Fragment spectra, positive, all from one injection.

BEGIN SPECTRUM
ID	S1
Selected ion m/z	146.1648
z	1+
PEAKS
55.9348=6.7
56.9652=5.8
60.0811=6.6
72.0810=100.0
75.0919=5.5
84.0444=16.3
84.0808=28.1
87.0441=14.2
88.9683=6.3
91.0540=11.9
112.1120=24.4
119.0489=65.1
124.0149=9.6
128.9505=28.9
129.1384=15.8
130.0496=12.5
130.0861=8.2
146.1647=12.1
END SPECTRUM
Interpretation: [M+H]+ of C7H19N3, probably spermidine, NCCCCNCCCN. Some main peaks are unassigned, so the spectrum may be mixed. Retention 24 s.

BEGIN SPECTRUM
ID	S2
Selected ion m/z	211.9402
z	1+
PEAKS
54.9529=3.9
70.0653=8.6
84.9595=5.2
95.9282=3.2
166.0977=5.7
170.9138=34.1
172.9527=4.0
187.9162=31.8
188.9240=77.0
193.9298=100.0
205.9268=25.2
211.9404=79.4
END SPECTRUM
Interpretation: Reads as inorganic or metal-containing ion. (p = 0.80). Retention 26 s.

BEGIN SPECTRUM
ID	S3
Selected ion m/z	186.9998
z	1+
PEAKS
56.9652=10.1
72.0807=5.1
83.0854=5.9
88.0214=49.7
96.0446=5.3
98.9840=100.0 (H4O4P+)
126.0544=5.7
127.0321=6.5
140.9943=48.0 (C2H6O5P+)
141.0660=5.5
END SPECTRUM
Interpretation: Tentatively 3-phosphoglyceric acid, O=C(O)C(O)COP(=O)(O)O (C3H7O7P, [M+H]+). Likely class: Organooxygen compounds. A better scan would help confirm this. (p = 0.56). Retention 26 s.
Structure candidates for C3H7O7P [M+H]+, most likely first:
3-phosphoglyceric acid, O=C(O)C(O)COP(=O)(O)O, p=0.56
2-phosphoglyceric acid, O=C(O)C(CO)OP(=O)(O)O, p=0.10
something else, p=0.34

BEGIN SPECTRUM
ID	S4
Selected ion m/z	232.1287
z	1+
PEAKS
67.0639=2.4
84.9597=20.8
86.0601=21.2 (C4H8NO+)
86.0964=14.5 (C5H12N+)
129.0283=2.3
154.0968=13.6 (C7H12N3O+)
158.9273=10.3
162.0773=3.5
176.9384=4.3
200.1025=100.0 (C8H14N3O3+)
204.9320=5.5
211.8391=2.4
232.1286=36.2 (C9H18N3O4+ (precursor))
END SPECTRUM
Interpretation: C9H18N3O4+; most likely C9H17N3O4 as [M+H]+. No structure assigned. Likely class: Carboxylic acids and derivatives. A better scan would help confirm this. (p = 0.76). Retention 27 s.

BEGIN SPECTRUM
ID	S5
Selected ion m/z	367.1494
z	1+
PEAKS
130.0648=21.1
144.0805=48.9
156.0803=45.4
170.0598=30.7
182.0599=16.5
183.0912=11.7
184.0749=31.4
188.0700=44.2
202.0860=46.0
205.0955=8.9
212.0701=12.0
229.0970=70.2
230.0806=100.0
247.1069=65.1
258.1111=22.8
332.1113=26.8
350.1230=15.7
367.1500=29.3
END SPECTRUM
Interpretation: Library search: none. Formula candidates: C17H23N2O7+, score 0.85. If right, neutral C17H22N2O7, [M+H]+. If C17H23N2O7+: fragment formulas: 350.1230 C17H20NO7+, 332.1113 C17H18NO6+, 258.1111 C15H16NO3+, 247.1069 C13H15N2O3+, 230.0806 C13H12NO3+, 229.0970 C13H13N2O2+, 202.0860 C12H12NO2+, 188.0700 C11H10NO2+, 184.0749 C12H10NO+, 183.0912 C12H11N2+, 182.0599 C12H8NO+, 170.0598 C11H8NO+, 156.0803 C11H10N+, 144.0805 C10H10N+, 130.0648 C9H8N+. Precursor loses NH3 to 350.1230. Retention 27 s.

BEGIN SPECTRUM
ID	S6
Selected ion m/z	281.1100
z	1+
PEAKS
86.0964=4.2 (C5H12N+)
104.1067=14.2 (C5H14NO+)
120.0806=100.0 (C8H10N+)
121.0840=4.1
150.0772=19.3
221.0182=20.4
222.0217=2.2
END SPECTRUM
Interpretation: Ion formula probably C11H18N2NaO5+. Another ion of the same compound would help confirm this. (p = 0.58). Retention 28 s.

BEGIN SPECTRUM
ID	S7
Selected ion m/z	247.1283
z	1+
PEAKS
70.0653=12.0 (C4H8N+)
72.0809=100.0 (C4H10N+)
84.0443=50.8 (C4H6NO+)
84.0808=8.3 (C5H10N+)
85.0284=12.7 (C4H5O2+)
98.9839=7.4
100.9866=6.6 (C3HO4+)
109.9485=5.2
118.0863=65.9 (C5H12NO2+)
130.0491=9.0 (C5H8NO3+)
150.0553=9.6 (C8H8NO2+)
184.0968=10.9 (C9H14NO3+)
208.8826=6.6
226.8914=10.2
229.0992=6.9
230.1022=8.4 (C10H16NO5+)
236.8773=6.5
247.1281=10.2 (C10H19N2O5+ (precursor))
END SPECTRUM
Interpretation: Tentatively gamma-glutamylvaline, CC(C)C(NC(=O)CCC(N)C(=O)O)C(=O)O (C10H18N2O5, [M+H]+). Likely class: Carboxylic acids and derivatives. (p = 0.68). Retention 28 s.
Structure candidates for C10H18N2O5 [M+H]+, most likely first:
gamma-glutamylvaline, CC(C)C(NC(=O)CCC(N)C(=O)O)C(=O)O, p=0.68
2-amino-5-[[(1S)-1-carboxybutyl]amino]-5-oxopentanoic acid, CCCC(NC(=O)CCC(N)C(=O)O)C(=O)O, p=0.04
something else, p=0.28

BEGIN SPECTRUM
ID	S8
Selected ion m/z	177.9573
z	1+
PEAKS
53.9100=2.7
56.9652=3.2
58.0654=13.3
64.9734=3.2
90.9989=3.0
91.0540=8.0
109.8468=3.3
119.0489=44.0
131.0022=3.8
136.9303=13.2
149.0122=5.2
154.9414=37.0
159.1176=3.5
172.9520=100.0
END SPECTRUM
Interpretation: Reads as inorganic or metal-containing ion. A better scan would help confirm this. (p = 0.78). Retention 28 s.

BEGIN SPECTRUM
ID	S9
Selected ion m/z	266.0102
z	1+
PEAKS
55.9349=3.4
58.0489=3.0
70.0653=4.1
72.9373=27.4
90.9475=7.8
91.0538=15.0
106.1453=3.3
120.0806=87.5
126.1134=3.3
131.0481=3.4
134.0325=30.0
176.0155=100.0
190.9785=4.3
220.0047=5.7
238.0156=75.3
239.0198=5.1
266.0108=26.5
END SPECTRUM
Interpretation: Probably not a sample metabolite as such: iron adduct ion, FeC10H12NO4+. A better scan would help confirm this. (p = 0.72). Retention 29 s.

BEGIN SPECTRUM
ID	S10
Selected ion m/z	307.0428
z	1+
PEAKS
76.0215=25.2
76.0393=17.0 (C2H6NO2+)
84.0443=100.0 (C4H6NO+)
99.0549=4.1 (C4H7N2O+)
120.0804=4.9 (C8H10N+)
130.0496=68.7 (C5H8NO3+)
140.0161=4.2
144.0117=4.4
162.0217=20.2
175.0011=16.9 (C5H4KN4O+)
175.0225=11.6
177.0324=24.1
179.0480=20.0
231.0431=19.2
233.0592=7.3
235.0202=4.5
243.0432=4.3
307.0435=15.2 (C10H12KN4O5+ (precursor))
END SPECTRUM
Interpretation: Tentatively Inosine, O=c1nc[nH]c2c1ncn2C1OC(CO)C(O)C1O (C10H12N4O5, [M+K]+). Another ion of the same compound would help confirm this. (p = 0.53). Retention 30 s.

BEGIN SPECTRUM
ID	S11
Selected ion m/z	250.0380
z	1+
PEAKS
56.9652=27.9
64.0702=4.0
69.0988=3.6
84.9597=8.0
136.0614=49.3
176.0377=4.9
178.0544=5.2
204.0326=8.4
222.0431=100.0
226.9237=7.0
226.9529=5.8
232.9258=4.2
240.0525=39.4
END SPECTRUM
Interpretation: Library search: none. No formula scored well. Precursor loses CO to 222.0431. Fragments with one fitting formula: 136.0614 C5H6N5+. Possible markers: 136.0614 (protonated adenine). Retention 31 s.

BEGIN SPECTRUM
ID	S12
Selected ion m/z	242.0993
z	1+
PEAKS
58.9443=1.1
63.8972=1.1
68.9364=1.1
70.0652=1.5 (C4H8N+)
83.0604=1.4
84.0808=1.8 (C5H10N+)
86.0963=1.2 (C5H12N+)
112.0365=10.2 (C3H7NNaO2+)
153.0521=7.0 (C6H10NaO3+)
171.1442=1.6
224.0893=10.4 (C9H15NNaO4+)
224.9479=1.5
242.0993=100.0 (C9H17NNaO5+ (precursor))
END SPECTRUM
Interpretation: [M+Na]+ of C9H17NO5, probably pantothenic acid, CC(C)(CO)C(O)C(=O)NCCC(=O)O. (p = 0.82). Retention 32 s.
Structure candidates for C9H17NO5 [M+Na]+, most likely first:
pantothenic acid, CC(C)(CO)C(O)C(=O)NCCC(=O)O, p=0.82
something else, p=0.18

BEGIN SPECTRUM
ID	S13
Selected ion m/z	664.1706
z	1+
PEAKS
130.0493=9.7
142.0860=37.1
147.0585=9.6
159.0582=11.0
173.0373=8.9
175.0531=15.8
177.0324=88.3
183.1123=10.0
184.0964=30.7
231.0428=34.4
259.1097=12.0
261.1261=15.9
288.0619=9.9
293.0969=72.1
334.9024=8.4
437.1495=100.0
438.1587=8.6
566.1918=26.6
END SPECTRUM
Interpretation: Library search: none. No formula scored well. Fragments with one fitting formula: 142.0860 C7H12NO2+, 130.0493 C5H8NO3+. Retention 32 s.

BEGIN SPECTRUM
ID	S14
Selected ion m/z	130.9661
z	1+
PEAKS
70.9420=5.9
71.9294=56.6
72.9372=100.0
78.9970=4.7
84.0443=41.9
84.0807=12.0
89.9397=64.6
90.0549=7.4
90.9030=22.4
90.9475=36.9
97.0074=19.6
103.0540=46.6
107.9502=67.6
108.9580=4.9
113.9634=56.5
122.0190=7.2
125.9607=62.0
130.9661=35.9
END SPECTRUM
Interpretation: Probably not a sample metabolite as such: iron adduct ion, FeC2H5NO2+. (p = 0.97). Retention 33 s.

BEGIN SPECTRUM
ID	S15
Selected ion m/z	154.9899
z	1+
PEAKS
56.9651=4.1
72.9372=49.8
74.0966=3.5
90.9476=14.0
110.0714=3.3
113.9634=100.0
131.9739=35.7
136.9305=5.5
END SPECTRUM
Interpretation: Reads as inorganic or metal-containing ion. (p = 0.80). Retention 35 s.

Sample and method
Sample origin: Mus musculus
Mass spectrometer: Q Exactive
Preparation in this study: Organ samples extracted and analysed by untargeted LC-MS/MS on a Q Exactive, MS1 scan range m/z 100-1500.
Run details: material: lung; sex: female
Title: ABX 3D Mouse Plates 22-28
